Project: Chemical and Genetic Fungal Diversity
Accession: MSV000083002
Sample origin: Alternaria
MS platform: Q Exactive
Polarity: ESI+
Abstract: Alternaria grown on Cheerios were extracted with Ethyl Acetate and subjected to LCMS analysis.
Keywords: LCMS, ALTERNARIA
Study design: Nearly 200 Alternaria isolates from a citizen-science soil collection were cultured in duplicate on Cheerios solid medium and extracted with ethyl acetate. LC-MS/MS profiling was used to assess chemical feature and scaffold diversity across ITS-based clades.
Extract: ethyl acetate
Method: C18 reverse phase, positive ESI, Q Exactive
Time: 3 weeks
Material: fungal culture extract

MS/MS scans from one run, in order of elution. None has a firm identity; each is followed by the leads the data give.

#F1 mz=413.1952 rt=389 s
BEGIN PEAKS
182.117	0.12
214.107	0.22
267.101	0.08 <C17H15O3+ loss of C7H14O3>
295.096	0.10 <C18H15O4+ loss of C6H14O2>
313.143	1.00 <C19H21O4+ loss of C5H8O2>
314.146	0.12
351.158	0.05 <C22H23O4+ loss of C2H6O2>
369.169	0.09 <C22H25O5+ loss of C2H4O>
394.273	0.05
413.197	0.25 <precursor>
END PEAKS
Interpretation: Ion formula probably C24H29O6+. Another ion of the same compound would help confirm this. Confidence 0.53.

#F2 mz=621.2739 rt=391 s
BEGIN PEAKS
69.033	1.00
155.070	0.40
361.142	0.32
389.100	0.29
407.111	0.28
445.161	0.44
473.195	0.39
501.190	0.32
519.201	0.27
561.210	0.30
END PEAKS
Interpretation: By mass alone: 155.070 C8H11O3+, 69.033 C4H5O+. No formula scored well. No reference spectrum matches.

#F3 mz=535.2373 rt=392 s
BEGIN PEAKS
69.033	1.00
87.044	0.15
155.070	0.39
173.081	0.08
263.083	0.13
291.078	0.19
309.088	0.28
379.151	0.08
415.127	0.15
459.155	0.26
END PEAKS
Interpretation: By mass alone: 155.070 C8H11O3+, 87.044 C4H7O2+, 69.033 C4H5O+. No formula scored well. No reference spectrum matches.

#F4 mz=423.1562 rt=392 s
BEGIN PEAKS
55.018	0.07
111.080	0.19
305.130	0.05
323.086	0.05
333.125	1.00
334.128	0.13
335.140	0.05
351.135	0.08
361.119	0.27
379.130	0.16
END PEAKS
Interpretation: By mass alone: 111.080 C7H11O+, 55.018 C3H3O+. No formula scored well. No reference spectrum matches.

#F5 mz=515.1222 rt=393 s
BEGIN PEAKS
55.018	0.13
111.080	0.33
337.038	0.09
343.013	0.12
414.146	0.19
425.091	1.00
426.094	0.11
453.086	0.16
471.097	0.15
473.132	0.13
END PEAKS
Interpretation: By mass alone: 111.080 C7H11O+, 55.018 C3H3O+. No formula scored well. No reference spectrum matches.

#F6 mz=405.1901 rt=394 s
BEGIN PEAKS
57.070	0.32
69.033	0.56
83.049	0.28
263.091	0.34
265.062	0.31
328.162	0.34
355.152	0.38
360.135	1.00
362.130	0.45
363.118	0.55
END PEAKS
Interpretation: Likely formula C22H28O7 ([M+H]+, ion C22H29O7+).

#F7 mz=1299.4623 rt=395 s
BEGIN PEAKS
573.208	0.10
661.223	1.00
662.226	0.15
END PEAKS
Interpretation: Ion formula probably C68H76NaO24+. Another ion of the same compound would help confirm this. Some main peaks are unassigned, so the spectrum may be mixed.

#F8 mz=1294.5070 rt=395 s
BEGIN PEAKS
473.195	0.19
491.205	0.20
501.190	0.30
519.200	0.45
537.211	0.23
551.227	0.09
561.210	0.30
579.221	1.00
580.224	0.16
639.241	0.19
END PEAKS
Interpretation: Composition C68H80NO24+; not identified further. Another ion of the same compound would help confirm this. Some main peaks are unassigned, so the spectrum may be mixed.
